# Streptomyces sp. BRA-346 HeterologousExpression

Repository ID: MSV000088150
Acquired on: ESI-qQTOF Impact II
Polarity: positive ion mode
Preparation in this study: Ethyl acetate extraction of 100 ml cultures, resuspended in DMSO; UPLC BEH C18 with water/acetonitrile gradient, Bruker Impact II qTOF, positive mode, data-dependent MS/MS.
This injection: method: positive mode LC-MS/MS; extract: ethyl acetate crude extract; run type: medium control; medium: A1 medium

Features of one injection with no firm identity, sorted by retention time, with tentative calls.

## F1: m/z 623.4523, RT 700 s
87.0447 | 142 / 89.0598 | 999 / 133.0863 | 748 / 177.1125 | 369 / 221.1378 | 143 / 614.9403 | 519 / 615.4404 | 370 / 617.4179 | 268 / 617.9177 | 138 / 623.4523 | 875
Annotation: Fragments with one fitting formula: 133.0863 C6H13O3+, 89.0598 C4H9O2+, 87.0447 C4H7O2+. Possible markers: 133.0863 (polyethylene glycol unit), 89.0598 (polyethylene glycol unit).

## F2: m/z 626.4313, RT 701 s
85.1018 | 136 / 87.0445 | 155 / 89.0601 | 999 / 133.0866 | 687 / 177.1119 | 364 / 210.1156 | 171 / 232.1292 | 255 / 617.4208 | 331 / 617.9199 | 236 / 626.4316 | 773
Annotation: Fragments with one fitting formula: 133.0866 C6H13O3+, 89.0601 C4H9O2+, 87.0445 C4H7O2+, 85.1018 C6H13+. Possible markers: 133.0866 (polyethylene glycol unit), 89.0601 (polyethylene glycol unit).

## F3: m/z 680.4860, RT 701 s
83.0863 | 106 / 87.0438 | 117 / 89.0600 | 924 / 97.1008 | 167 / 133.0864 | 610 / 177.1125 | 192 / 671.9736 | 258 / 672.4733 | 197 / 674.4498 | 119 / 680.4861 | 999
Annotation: Fragments with one fitting formula: 133.0864 C6H13O3+, 89.0600 C4H9O2+, 87.0438 C4H7O2+, 83.0863 C6H11+. Possible markers: 133.0864 (polyethylene glycol unit), 89.0600 (polyethylene glycol unit). Candidate ion formulas, none certain: C35H71NO9P+ (score 0.44, explains 66%).

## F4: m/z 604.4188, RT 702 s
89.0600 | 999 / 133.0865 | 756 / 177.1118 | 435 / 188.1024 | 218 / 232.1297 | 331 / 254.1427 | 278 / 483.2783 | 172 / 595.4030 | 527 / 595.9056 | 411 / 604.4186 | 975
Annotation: Fragments with one fitting formula: 133.0865 C6H13O3+, 89.0600 C4H9O2+. Possible markers: 133.0865 (polyethylene glycol unit), 89.0600 (polyethylene glycol unit).

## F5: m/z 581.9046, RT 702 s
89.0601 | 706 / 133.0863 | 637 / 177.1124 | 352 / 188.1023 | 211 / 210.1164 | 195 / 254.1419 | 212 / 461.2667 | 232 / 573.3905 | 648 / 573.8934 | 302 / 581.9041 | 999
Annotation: Fragments with one fitting formula: 133.0863 C6H13O3+, 89.0601 C4H9O2+. Possible markers: 133.0863 (polyethylene glycol unit), 89.0601 (polyethylene glycol unit).

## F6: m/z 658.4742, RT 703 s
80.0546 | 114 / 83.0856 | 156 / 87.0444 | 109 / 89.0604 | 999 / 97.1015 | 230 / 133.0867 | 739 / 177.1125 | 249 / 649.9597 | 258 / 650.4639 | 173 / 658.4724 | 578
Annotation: Fragments with one fitting formula: 133.0867 C6H13O3+, 97.1015 C7H13+, 89.0604 C4H9O2+, 87.0444 C4H7O2+, 83.0856 C6H11+. Possible markers: 133.0867 (polyethylene glycol unit), 89.0604 (polyethylene glycol unit). Candidate ion formulas, none certain: C32H68NO12+ (score 0.24, explains 62%).

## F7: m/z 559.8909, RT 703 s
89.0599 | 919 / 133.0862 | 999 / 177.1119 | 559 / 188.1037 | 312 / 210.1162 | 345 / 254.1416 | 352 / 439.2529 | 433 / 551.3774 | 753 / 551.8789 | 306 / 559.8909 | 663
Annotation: Fragments with one fitting formula: 133.0862 C6H13O3+, 89.0599 C4H9O2+. Possible markers: 133.0862 (polyethylene glycol unit), 89.0599 (polyethylene glycol unit).

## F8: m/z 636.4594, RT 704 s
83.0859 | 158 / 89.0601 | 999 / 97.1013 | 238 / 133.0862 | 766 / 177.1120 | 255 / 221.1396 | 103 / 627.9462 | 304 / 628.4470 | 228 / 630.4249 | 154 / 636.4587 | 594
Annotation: Fragments with one fitting formula: 133.0862 C6H13O3+, 97.1013 C7H13+, 89.0601 C4H9O2+, 83.0859 C6H11+. Possible markers: 133.0862 (polyethylene glycol unit), 89.0601 (polyethylene glycol unit).

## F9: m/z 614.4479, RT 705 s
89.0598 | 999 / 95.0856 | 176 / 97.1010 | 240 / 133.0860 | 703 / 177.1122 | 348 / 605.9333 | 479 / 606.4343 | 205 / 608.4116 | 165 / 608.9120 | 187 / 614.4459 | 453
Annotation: Ion formula probably C30H64NO11+.
Peaks: 89.0598 C4H9O2+; 95.0856 C7H11+; 97.1010 C7H13+; 133.0860 C6H13O3+; 177.1122 C8H17O4+; 614.4459 precursor

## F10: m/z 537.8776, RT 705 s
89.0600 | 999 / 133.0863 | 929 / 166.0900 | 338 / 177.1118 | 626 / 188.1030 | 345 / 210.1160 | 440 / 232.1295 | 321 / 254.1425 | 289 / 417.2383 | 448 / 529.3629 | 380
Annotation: Fragments with one fitting formula: 133.0863 C6H13O3+, 89.0600 C4H9O2+. Possible markers: 133.0863 (polyethylene glycol unit), 89.0600 (polyethylene glycol unit).

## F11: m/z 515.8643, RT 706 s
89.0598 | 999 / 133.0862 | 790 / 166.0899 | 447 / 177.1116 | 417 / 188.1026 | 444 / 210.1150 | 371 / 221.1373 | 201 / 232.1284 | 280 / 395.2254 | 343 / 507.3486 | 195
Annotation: Fragments with one fitting formula: 133.0862 C6H13O3+, 89.0598 C4H9O2+. Possible markers: 133.0862 (polyethylene glycol unit), 89.0598 (polyethylene glycol unit).

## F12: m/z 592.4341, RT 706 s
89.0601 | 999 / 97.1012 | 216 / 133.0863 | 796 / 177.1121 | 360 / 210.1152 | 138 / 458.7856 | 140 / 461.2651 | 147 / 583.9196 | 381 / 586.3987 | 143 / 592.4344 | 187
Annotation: Fragments with one fitting formula: 133.0863 C6H13O3+, 97.1012 C7H13+, 89.0601 C4H9O2+. Possible markers: 133.0863 (polyethylene glycol unit), 89.0601 (polyethylene glycol unit).

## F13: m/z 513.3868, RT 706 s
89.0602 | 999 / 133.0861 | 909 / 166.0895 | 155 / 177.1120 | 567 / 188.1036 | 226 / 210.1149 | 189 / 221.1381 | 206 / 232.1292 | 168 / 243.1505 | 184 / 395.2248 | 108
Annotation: Fragments with one fitting formula: 89.0602 C4H9O2+. Possible markers: 89.0602 (polyethylene glycol unit).

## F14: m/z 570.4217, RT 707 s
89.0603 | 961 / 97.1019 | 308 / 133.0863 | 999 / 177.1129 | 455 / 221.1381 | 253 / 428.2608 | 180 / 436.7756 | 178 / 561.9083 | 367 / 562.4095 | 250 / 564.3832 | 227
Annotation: Ion formula probably C28H60NO10+.
Peaks: 89.0603 C4H9O2+; 97.1019 C7H13+; 133.0863 C6H13O3+; 177.1129 C8H17O4+

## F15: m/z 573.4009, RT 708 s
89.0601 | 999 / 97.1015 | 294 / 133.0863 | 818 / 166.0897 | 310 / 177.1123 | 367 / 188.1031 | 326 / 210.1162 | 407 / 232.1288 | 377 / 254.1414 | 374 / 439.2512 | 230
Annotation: Fragments with one fitting formula: 133.0863 C6H13O3+, 97.1015 C7H13+, 89.0601 C4H9O2+. Possible markers: 133.0863 (polyethylene glycol unit), 89.0601 (polyethylene glycol unit).

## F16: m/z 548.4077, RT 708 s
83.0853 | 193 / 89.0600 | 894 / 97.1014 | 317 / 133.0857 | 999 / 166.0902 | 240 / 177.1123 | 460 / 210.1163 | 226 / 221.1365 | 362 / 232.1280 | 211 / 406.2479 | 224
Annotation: Fragments with one fitting formula: 97.1014 C7H13+, 89.0600 C4H9O2+, 83.0853 C6H11+. Possible markers: 89.0600 (polyethylene glycol unit).

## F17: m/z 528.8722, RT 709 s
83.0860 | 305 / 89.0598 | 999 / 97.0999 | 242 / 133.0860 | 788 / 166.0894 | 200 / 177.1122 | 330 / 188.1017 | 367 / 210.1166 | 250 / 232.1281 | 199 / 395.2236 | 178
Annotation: Fragments with one fitting formula: 89.0598 C4H9O2+, 83.0860 C6H11+. Possible markers: 89.0598 (polyethylene glycol unit).

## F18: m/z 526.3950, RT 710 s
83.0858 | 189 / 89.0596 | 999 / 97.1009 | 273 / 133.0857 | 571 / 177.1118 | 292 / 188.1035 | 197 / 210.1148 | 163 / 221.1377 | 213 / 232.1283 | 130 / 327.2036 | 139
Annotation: Ion formula probably C26H56NO9+.
Peaks: 83.0858 C6H11+; 89.0596 C4H9O2+; 97.1009 C7H13+; 133.0857 C6H13O3+; 327.2036 C14H31O8+

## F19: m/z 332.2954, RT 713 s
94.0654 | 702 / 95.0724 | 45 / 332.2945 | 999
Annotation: The ion is C22H38NO+.
Peaks: 94.0654 C6H8N+; 332.2945 precursor

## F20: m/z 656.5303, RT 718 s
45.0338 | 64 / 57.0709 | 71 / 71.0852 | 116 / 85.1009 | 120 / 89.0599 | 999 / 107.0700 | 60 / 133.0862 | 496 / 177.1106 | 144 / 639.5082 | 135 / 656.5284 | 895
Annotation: Fragments with one fitting formula: 89.0599 C4H9O2+, 85.1009 C6H13+, 71.0852 C5H11+, 45.0338 C2H5O+. Possible markers: 89.0599 (polyethylene glycol unit).

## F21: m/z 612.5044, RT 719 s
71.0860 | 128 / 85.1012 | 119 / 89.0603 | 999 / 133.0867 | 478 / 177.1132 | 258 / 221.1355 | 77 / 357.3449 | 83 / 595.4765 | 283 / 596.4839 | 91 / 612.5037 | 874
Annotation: Tentatively CCCCCCCCCCCCCCCCOCCOCCOCCOCCOCCOCCOCCOCCO or a related isomer (C32H66O9, [M+NH4]+).
Ranked candidates for C32H66O9 [M+NH4]+: CCCCCCCCCCCCCCCCOCCOCCOCCOCCOCCOCCOCCOCCO: 0.52; none of these: 0.48
Peaks: 71.0860 C5H11+; 85.1012 C6H13+; 612.5037 precursor

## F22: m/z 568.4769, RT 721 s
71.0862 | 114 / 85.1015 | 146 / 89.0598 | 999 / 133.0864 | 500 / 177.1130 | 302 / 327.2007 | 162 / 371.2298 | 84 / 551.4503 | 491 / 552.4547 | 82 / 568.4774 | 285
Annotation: Fragments with one fitting formula: 133.0864 C6H13O3+, 89.0598 C4H9O2+, 85.1015 C6H13+, 71.0862 C5H11+. Possible markers: 133.0864 (polyethylene glycol unit), 89.0598 (polyethylene glycol unit).

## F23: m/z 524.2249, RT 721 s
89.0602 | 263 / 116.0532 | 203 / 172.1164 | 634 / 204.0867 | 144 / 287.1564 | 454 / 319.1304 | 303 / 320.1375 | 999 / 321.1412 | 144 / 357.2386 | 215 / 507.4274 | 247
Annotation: Fragments with one fitting formula: 89.0602 C4H9O2+. Possible markers: 89.0602 (polyethylene glycol unit).

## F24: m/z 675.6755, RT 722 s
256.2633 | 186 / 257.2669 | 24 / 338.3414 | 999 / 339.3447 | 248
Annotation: Ion formula probably C44H87N2O2+. This ion alone may not settle the call.

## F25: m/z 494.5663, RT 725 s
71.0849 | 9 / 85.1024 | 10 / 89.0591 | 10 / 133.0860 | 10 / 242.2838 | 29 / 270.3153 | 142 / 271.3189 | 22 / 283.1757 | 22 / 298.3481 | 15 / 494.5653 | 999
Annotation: The ion is C34H72N+. A better scan would help confirm this.

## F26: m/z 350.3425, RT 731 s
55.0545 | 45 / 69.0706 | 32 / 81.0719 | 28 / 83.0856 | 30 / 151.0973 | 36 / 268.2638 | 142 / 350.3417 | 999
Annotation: Ion formula probably C23H44NO+.
Peaks: 55.0545 C4H7+; 69.0706 C5H9+; 83.0856 C6H11+; 268.2638 C17H34NO+; 350.3417 precursor

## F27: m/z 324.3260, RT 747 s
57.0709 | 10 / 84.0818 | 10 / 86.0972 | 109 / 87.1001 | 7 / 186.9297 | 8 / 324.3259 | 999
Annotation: Tentatively 1-piperidin-1-ylhexadecan-1-one, CCCCCCCCCCCCCCCC(=O)N1CCCCC1 or a related isomer (C21H41NO, [M+H]+). Likely class: Piperidines.
Ranked candidates for C21H41NO [M+H]+: 1-piperidin-1-ylhexadecan-1-one, CCCCCCCCCCCCCCCC(=O)N1CCCCC1: 0.65; none of these: 0.35
Peaks: 57.0709 C4H9+; 84.0818 C5H10N+; 86.0972 C5H12N+; 324.3259 precursor

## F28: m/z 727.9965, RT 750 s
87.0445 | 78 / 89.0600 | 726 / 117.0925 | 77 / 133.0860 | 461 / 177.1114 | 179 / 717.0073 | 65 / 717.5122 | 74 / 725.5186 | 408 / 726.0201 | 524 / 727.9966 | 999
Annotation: Fragments with one fitting formula: 89.0600 C4H9O2+, 87.0445 C4H7O2+. Possible markers: 89.0600 (polyethylene glycol unit).

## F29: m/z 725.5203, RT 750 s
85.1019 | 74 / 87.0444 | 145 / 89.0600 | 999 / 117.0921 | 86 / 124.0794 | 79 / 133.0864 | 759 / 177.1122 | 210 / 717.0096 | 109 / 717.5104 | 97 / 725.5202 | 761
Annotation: Candidate ion formulas, none certain: C41H73O10+ (score 0.64, explains 60%). Top candidate: [M+H]+ of C41H72O10. Assuming C41H73O10+: assigned ions: 117.0921 C6H13O2+, 87.0444 C4H7O2+, 85.1019 C6H13+.

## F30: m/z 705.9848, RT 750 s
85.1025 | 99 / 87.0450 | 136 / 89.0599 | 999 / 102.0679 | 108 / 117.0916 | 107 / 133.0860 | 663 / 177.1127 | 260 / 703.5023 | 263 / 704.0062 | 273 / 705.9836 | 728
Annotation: Fragments with one fitting formula: 117.0916 C6H13O2+, 89.0599 C4H9O2+, 87.0450 C4H7O2+. Possible markers: 89.0599 (polyethylene glycol unit).
